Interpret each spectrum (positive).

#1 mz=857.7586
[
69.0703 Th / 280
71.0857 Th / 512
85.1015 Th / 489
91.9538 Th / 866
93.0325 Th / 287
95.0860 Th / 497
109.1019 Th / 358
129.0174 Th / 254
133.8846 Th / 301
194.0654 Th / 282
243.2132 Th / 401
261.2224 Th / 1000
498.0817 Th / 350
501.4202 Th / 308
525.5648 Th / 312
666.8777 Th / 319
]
Ion formula probably C55H101O6+. Confidence 0.65. RT = 1154 s Collision energy 27.5.
Peak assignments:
  69.0703 = C5H9+
  71.0857 = C5H11+
  85.1015 = C6H13+
  93.0325 = C6H5O+
  95.0860 = C7H11+
  109.1019 = C8H13+
  129.0174 = C5H5O4+
  243.2132 = C18H27+
  261.2224 = C18H29O+
  501.4202 = C29H57O6+
  525.5648 = C35H73O2+

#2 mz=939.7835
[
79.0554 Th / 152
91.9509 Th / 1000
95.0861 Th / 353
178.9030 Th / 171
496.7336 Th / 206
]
Ion formula probably C59H104NO7+. The selected precursor is its M+1 isotope peak. The spectrum may be mixed. RT = 1168 s Collision energy 27.5.

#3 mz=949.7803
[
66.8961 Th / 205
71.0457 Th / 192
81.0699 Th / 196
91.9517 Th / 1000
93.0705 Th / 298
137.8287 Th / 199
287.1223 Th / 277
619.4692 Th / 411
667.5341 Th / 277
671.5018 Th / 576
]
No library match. No formula scored well. By mass alone: 93.0705 C7H9+, 81.0699 C6H9+. The spectrum may be mixed. RT = 1149 s Collision energy 27.5.

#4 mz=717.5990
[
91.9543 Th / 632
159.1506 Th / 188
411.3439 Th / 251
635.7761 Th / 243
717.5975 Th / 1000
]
The ion is C43H82NaO6+. This ion alone may not settle the call. RT = 1143 s Collision energy 27.5.

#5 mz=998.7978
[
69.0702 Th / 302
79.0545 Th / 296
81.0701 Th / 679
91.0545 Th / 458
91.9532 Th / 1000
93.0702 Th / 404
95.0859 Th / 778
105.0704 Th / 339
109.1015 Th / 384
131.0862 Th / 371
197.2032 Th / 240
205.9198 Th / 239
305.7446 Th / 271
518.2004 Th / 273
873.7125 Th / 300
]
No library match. No formula scored well. By mass alone: 131.0862 C10H11+, 109.1015 C8H13+, 105.0704 C8H9+, 95.0859 C7H11+, 93.0702 C7H9+, 91.0545 C7H7+, 81.0701 C6H9+, 79.0545 C6H7+, 69.0702 C5H9+. RT = 1167 s Collision energy 27.5.

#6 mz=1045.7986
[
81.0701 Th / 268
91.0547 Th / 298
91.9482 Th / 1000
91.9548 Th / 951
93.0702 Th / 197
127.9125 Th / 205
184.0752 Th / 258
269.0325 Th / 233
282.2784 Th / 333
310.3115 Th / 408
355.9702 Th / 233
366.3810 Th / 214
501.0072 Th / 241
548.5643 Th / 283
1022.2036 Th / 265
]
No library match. No formula scored well. By mass alone: 93.0702 C7H9+, 91.0547 C7H7+, 81.0701 C6H9+. RT = 1157 s Collision energy 27.5.

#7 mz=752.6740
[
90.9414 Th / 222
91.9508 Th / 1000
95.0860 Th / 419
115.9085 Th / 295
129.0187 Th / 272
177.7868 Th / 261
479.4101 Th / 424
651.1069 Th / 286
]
Ion formula probably C46H90NO6+. Some main peaks are unassigned, so the spectrum may be mixed. RT = 1154 s Collision energy 27.5.

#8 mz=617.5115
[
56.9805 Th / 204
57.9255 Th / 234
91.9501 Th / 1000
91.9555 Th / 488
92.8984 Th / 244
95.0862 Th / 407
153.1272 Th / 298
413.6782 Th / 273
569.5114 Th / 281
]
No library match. No formula scored well. Losses from the precursor: CH4S to 569.5114. By mass alone: 95.0862 C7H11+. RT = 1146 s Collision energy 27.5.

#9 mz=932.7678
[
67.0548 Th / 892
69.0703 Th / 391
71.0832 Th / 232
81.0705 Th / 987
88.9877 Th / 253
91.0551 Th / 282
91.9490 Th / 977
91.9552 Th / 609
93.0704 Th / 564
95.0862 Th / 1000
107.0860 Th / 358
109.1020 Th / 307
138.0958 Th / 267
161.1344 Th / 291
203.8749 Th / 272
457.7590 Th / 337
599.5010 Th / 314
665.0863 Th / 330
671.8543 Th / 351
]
Ion formula probably C60H102NO6+. RT = 1168 s Collision energy 27.5.
Peak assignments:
  67.0548 = C5H7+
  69.0703 = C5H9+
  81.0705 = C6H9+
  88.9877 = C2HO4+
  91.0551 = C7H7+
  93.0704 = C7H9+
  95.0862 = C7H11+
  107.0860 = C8H11+
  109.1020 = C8H13+
  599.5010 = C39H67O4+

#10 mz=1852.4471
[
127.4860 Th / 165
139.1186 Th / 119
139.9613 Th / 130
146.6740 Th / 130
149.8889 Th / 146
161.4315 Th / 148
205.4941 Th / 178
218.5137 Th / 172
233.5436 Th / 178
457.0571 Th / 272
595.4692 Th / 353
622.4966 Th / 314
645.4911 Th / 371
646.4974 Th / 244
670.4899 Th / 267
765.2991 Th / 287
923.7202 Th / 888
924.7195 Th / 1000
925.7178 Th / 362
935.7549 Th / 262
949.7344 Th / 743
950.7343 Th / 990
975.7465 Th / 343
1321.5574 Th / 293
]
Ion formula probably C120H196NaO12+. This ion alone may not settle the call. Some main peaks are unassigned, so the spectrum may be mixed. RT = 1167 s Collision energy 27.5.

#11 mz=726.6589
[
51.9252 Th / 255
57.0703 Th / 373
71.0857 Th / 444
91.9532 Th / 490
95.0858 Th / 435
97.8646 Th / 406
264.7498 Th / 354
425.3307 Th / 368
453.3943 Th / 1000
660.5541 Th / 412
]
Likely formula C44H84O6 ([M+NH4]+, ion C44H88NO6+). Some main peaks are unassigned, so the spectrum may be mixed. RT = 1154 s Collision energy 27.5.

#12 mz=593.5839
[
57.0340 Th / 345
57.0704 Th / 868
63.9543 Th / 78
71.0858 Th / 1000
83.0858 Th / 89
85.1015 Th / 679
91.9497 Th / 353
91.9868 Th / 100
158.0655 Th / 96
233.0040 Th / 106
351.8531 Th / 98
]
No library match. Tentative formulas, best first: C39H77O3+ (score 0.54, explains 63%). If right, neutral C39H76O3, [M+H]+. Assuming C39H77O3+: main product ions: 85.1015 C6H13+, 83.0858 C6H11+, 71.0858 C5H11+, 57.0704 C4H9+, 57.0340 C3H5O+. RT = 1135 s Collision energy 27.5.

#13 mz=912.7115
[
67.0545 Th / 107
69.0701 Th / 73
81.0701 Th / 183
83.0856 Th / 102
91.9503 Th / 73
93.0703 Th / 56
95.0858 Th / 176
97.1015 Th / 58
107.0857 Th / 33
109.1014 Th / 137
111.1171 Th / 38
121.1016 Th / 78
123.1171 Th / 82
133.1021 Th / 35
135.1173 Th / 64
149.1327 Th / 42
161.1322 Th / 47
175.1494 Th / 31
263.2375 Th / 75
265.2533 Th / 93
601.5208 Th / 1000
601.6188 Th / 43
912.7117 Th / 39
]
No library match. No formula scored well. By mass alone: 135.1173 C10H15+, 123.1171 C9H15+, 121.1016 C9H13+, 109.1014 C8H13+, 97.1015 C7H13+, 95.0858 C7H11+, 93.0703 C7H9+, 83.0856 C6H11+, 81.0701 C6H9+, 69.0701 C5H9+, 67.0545 C5H7+. The spectrum may be mixed. RT = 1160 s Collision energy 27.5.

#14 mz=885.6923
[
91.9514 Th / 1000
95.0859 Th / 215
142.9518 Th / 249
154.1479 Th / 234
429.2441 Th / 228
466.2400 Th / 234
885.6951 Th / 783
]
Ion formula probably C56H94NaO6+. This ion alone may not settle the call. Some main peaks are unassigned, so the spectrum may be mixed. RT = 1146 s Collision energy 27.5.

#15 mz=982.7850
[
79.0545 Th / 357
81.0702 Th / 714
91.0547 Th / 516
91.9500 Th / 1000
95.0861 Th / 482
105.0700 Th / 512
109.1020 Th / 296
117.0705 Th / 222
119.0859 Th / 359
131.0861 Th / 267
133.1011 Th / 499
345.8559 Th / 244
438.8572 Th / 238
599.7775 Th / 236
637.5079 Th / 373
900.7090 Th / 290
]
Ion formula probably C64H104NO6+. Confidence 0.71. RT = 1163 s Collision energy 27.5.
Peak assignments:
  79.0545 = C6H7+
  81.0702 = C6H9+
  91.0547 = C7H7+
  95.0861 = C7H11+
  105.0700 = C8H9+
  109.1020 = C8H13+
  117.0705 = C9H9+
  119.0859 = C9H11+
  131.0861 = C10H11+
  133.1011 = C10H13+
  900.7090 = C58H94NO6+ (loss of C6H10)

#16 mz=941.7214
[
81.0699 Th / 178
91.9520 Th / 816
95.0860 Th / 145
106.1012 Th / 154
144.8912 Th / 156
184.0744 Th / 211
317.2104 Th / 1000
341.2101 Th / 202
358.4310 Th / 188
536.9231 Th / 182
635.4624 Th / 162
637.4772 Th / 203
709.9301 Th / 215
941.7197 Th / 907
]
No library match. No formula scored well. By mass alone: 95.0860 C7H11+, 81.0699 C6H9+. RT = 1141 s Collision energy 27.5.

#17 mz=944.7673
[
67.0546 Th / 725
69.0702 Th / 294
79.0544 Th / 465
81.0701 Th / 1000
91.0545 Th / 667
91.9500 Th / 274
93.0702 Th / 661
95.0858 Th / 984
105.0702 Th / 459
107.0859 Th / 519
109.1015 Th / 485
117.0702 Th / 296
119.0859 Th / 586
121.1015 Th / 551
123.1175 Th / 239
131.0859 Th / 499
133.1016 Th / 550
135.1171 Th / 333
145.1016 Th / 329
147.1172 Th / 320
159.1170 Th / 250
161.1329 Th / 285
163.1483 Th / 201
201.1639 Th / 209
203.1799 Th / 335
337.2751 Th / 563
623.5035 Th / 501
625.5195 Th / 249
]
Ion formula probably C61H100NO6+. RT = 1156 s Collision energy 27.5.

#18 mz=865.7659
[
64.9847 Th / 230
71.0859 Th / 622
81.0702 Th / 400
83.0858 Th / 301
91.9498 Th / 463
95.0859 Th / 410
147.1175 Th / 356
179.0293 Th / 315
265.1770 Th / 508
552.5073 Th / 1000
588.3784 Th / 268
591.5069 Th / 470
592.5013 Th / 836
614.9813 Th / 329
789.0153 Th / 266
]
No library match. No formula scored well. By mass alone: 147.1175 C11H15+, 95.0859 C7H11+, 83.0858 C6H11+, 81.0702 C6H9+, 71.0859 C5H11+. RT = 1138 s Collision energy 27.5.

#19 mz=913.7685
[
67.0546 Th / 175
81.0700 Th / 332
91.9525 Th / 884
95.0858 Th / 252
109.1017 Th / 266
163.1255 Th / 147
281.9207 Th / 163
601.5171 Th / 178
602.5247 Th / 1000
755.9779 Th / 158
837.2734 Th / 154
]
Ion formula probably C57H102NO7+. The spectrum may be mixed. RT = 1154 s Collision energy 27.5.

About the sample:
Source: Mus musculus
Acquired on: Thermo Q Exactive Orbitrap
Medium: control diet
Material: blood plasma
Treatment: dimethyl fumarate
This injection: sample source: Plasma; diet: ctrl; chromatography: Reversed phase; Thermo Acclaim C30 (150 x 2.1mm,3um)
Dataset: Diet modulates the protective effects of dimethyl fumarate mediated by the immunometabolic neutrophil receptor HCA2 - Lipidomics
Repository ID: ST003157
